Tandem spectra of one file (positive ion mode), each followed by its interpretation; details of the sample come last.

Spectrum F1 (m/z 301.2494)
135.1198 : 5%
145.0963 : 5%
170.0607 : 5%
175.1539 : 5%
187.1483 : 8% C14H19+
189.1633 : 4% C14H21+
199.1528 : 5%
227.1854 : 5%
255.1544 : 6%
255.2077 : 8%
265.2097 : 5%
265.2237 : 7%
283.1975 : 5%
283.2426 : 83% C21H31+ (H2O lost)
285.0500 : 4%
301.2521 : 100% precursor
What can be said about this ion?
Tentative composition C21H33O+. RT 1105 s.
Candidates, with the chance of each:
  3alpha-hydroxy-5alpha-pregnan-20-one, CC(=O)C1CCC2C3CCC4CC(O)CCC4(C)C3CCC12C as [M+H-H2O]+ (24%)
  5alpha-Pregn-2-en-20-one, CC(=O)C1CCC2C3CCC4CC=CCC4(C)C3CCC12C as [M+H]+ (10%)
  CCC1CCCC2(C)C1=CCC1C3CCC(=O)C3(C)CCC12 as [M+H]+ (4%)
  not listed (62%)

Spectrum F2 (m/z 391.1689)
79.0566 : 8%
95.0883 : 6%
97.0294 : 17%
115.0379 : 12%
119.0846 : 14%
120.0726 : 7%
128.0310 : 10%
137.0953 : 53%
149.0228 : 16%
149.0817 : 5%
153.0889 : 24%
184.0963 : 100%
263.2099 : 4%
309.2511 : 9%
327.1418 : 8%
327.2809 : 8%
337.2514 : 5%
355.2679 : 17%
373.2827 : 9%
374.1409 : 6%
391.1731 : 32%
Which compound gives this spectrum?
Candidate ion formulas, none certain: C17H31N2O4S2+ (score 0.29, explains 69%); C20H27N2O4S+ (score 0.08, explains 69%). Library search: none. RT 1105 s.

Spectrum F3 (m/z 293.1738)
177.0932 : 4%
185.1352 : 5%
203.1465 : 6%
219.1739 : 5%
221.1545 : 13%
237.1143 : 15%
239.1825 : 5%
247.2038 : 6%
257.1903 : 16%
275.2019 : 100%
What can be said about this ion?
Ion formula C17H25O4+; adduct and structure open. A better scan would help confirm this. Some main peaks are unassigned, so the spectrum may be mixed. RT 1106 s.

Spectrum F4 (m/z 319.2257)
135.0875 : 5%
163.0773 : 20% C10H11O2+
177.0877 : 7%
181.0862 : 100% C10H13O3+
195.1002 : 6%
221.1151 : 4%
255.0921 : 5%
266.2152 : 7%
273.0880 : 7%
273.1094 : 10%
273.2094 : 8%
275.1667 : 5% C17H23O3+ (C3H8 lost)
283.1945 : 8%
301.2180 : 69% C20H29O2+ (H2O lost)
319.2276 : 61% precursor
Best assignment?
Ion formula C20H31O3+; adduct and structure open. A better scan would help confirm this. RT 1107 s.

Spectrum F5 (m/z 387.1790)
97.0679 : 5%
105.0698 : 100% C8H9+
121.0644 : 17% C8H9O+
147.0667 : 15% C6H11O4+
238.1386 : 4%
255.0921 : 4%
257.2464 : 11%
259.1555 : 5%
272.0645 : 4%
273.0644 : 10%
283.0520 : 7%
341.1644 : 5%
351.1709 : 12%
351.2478 : 5%
369.1557 : 8%
369.1979 : 11%
369.2377 : 9%
369.2576 : 16%
387.1805 : 26% precursor
Best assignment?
Likely formula C22H26O6 ([M+H]+, ion C22H27O6+). RT 1108 s.
Candidates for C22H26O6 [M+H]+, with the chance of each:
  Cc1ccc(C2OC3COC(c4ccc(C)cc4)OC3C(C(O)CO)O2)cc1 (38%)
  Cc1cccc(C2OC3COC(c4cccc(C)c4)OC3C(C(O)CO)O2)c1 (7%)
  Cc1ccc(C2OC3COC(c4ccccc4C)OC3C(C(O)CO)O2)cc1 (5%)
  Cc1ccccc1C1OC2COC(c3ccccc3C)OC2C(C(O)CO)O1 (5%)
  not listed (45%)

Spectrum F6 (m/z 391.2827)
79.0550 : 5% C6H7+
95.0835 : 8%
97.0280 : 6% C5H5O2+
115.0398 : 5% C5H7O3+
119.0840 : 9%
137.0978 : 21% C9H13O+
149.0238 : 26% C8H5O3+
153.0958 : 8%
161.1357 : 15%
184.0963 : 49%
207.1034 : 5% C12H15O3+
259.1690 : 12% C17H23O2+
277.1548 : 6%
279.1559 : 6%
309.2602 : 29% C23H33+ (CH6O4 lost)
319.2433 : 15% C24H31+ (H8O4 lost)
327.1359 : 6%
327.2742 : 51%
337.2502 : 21% C24H33O+ (3 H2O lost)
337.2684 : 17%
351.1758 : 5%
355.1978 : 5%
355.2653 : 96% C24H35O2+ (2 H2O lost)
356.2581 : 10%
373.2028 : 4%
373.2765 : 100% C24H37O3+ (H2O lost)
Annotation?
Likely formula C24H38O4 ([M+H]+, ion C24H39O4+). Class: Steroids and steroid derivatives. RT 1108 s.

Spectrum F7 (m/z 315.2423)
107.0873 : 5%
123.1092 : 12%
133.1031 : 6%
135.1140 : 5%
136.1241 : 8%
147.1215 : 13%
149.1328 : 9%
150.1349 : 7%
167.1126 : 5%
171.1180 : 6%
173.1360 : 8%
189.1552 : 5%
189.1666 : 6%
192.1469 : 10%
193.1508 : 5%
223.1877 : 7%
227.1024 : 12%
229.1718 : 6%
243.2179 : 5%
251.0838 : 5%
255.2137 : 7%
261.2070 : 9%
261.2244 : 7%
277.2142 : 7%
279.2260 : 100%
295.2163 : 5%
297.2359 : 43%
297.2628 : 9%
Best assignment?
Losses from the precursor: H2O to 297.2359, 2 H2O to 279.2260. Low-mass fragments fit 171.1180 C13H15+, 107.0873 C8H11+. No formula scored well. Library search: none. RT 1109 s.

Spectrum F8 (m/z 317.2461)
161.1311 : 2%
189.1272 : 5% C13H17O+
203.1470 : 4%
215.1725 : 2%
239.1816 : 2% C18H23+ (C3H10O2 lost)
271.2010 : 2%
271.2213 : 4%
271.2617 : 2%
281.2274 : 27% C21H29+ (2 H2O lost)
299.1974 : 4%
299.2379 : 46% C21H31O+ (H2O lost)
299.2608 : 5%
317.2494 : 100% precursor
Annotation?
Likely formula C21H32O2 ([M+H]+, ion C21H33O2+). Class: Steroids and steroid derivatives. RT 1109 s.

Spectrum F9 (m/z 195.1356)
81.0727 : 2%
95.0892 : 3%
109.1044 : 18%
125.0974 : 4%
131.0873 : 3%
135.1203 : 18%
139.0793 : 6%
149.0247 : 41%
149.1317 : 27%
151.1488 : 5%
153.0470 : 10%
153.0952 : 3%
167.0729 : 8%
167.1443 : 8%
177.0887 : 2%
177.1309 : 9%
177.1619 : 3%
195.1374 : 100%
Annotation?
Ion formula C12H19O2+; adduct and structure open. A better scan would help confirm this. RT 1110 s.

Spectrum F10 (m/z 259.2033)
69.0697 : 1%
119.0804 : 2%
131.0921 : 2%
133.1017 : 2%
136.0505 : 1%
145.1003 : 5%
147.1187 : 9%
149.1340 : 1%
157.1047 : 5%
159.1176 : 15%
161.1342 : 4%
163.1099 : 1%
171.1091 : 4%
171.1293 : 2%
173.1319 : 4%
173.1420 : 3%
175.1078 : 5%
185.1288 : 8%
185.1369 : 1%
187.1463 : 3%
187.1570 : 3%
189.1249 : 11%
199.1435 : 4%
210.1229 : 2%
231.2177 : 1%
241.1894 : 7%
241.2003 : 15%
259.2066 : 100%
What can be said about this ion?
Likely formula C18H26O ([M+H]+, ion C18H27O+). RT 1110 s.

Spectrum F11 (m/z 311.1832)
209.1188 : 40% C12H17O3+
237.1135 : 100% C13H17O4+ (C4H10O lost)
255.1245 : 38% C13H19O5+ (C4H8 lost)
265.2137 : 4%
275.2009 : 28%
293.1795 : 27%
293.2081 : 16%
311.1879 : 42% precursor
Identity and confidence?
Likely formula C17H26O5 ([M+H]+, ion C17H27O5+). RT 1110 s.

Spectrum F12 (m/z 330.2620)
121.1018 : 4% C9H13+
135.1191 : 5%
149.1343 : 6% C11H17+
173.1328 : 6% C13H17+
187.1497 : 5%
207.1770 : 5%
209.1582 : 6%
241.1930 : 5%
259.2045 : 15% C18H27O+ (H9NO3 lost)
277.2184 : 100% C18H29O2+ (2 H2O + NH3 lost)
295.2253 : 21% C18H31O3+ (H2O + NH3 lost)
What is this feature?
Likely formula C18H32O4 ([M+NH4]+, ion C18H36NO4+). A better scan would help confirm this. RT 1110 s.

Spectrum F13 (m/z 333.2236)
55.0233 : 5%
59.0519 : 8%
69.0710 : 6% C5H9+
87.0835 : 5%
113.0610 : 27% C6H9O2+
141.0923 : 100% C8H13O2+
145.1216 : 15% C8H17O2+
231.0900 : 6%
247.1648 : 6%
261.2119 : 5%
279.2450 : 11%
280.2326 : 10%
297.2254 : 13%
315.1870 : 9%
315.2304 : 8%
331.2874 : 5%
Annotation?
Tentative composition C17H33O6+. Another ion of the same compound would help confirm this. RT 1110 s.

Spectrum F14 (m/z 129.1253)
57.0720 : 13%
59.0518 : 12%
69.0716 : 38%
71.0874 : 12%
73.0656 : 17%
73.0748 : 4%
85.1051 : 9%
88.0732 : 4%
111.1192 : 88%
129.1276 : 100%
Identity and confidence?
Tentative composition C8H17O+. Another ion of the same compound would help confirm this. RT 1118 s.

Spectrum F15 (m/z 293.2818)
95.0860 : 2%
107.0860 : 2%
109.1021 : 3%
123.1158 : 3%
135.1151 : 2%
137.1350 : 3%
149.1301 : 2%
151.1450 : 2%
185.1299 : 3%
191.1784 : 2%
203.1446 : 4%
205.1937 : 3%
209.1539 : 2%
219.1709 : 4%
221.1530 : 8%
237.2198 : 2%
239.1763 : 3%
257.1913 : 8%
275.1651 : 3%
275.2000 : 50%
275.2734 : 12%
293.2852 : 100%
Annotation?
Ion formula C20H37O+; adduct and structure open. A better scan would help confirm this. RT 1118 s.

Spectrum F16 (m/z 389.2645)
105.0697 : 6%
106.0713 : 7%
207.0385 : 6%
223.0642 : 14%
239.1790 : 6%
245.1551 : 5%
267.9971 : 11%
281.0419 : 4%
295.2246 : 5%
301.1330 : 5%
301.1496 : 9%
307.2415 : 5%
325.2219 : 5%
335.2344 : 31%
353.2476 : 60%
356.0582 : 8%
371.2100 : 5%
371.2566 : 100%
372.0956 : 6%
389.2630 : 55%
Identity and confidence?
Losses from the precursor: H2O to 371.2566, 2 H2O to 353.2476, 3 H2O to 335.2344. Candidate ion formulas, none certain: C19H37N2O6+ (score 0.32, explains 56%). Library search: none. RT 1119 s.

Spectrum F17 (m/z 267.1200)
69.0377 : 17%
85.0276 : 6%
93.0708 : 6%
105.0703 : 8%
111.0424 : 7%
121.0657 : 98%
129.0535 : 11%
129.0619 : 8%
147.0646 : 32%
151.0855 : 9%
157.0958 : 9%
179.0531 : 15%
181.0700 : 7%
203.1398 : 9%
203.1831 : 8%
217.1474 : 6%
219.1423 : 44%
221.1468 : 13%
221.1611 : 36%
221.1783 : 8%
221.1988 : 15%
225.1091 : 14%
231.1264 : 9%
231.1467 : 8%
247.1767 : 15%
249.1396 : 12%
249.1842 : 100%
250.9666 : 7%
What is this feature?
Tentative composition C14H19O5+. A better scan would help confirm this. RT 1122 s.

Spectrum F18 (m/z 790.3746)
105.0705 : 62% C8H9+
121.0646 : 23% C8H9O+
129.0545 : 6% C6H9O3+
147.0649 : 11% C6H11O4+
263.0867 : 4% C21H11+
267.1255 : 29% C14H19O5+
281.1051 : 4% C14H17O6+
369.1754 : 6% C15H29O10+
387.1791 : 100%
Identity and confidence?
Tentative composition C44H56NO12+. Another ion of the same compound would help confirm this. RT 1126 s.

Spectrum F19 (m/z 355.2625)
73.0471 : 1%
145.1015 : 1% C11H13+
155.0286 : 1%
191.1419 : 1% C13H19O+
197.0787 : 2%
199.1429 : 1%
201.1142 : 1%
213.1605 : 2%
223.0956 : 1%
227.1485 : 1%
227.1820 : 1% C17H23+
237.1703 : 1%
241.1942 : 1% C18H25+
258.1644 : 1%
266.9978 : 11%
281.0564 : 1%
284.2556 : 1%
309.2635 : 1%
319.2417 : 4% C24H31+ (2 H2O lost)
337.1784 : 1%
337.2534 : 19% C24H33O+ (H2O lost)
355.2623 : 100% precursor
Identity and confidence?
Likely formula C24H34O2 ([M+H]+, ion C24H35O2+). RT 1127 s.

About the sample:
Instrument: TripleTOF 5600
Material: culture medium
Run type: medium control
Method: TripleTOF 5600+ positive, Phenyl-Hexyl nanoLC
Treatment: 1 M NaCl (optimal)
Dataset: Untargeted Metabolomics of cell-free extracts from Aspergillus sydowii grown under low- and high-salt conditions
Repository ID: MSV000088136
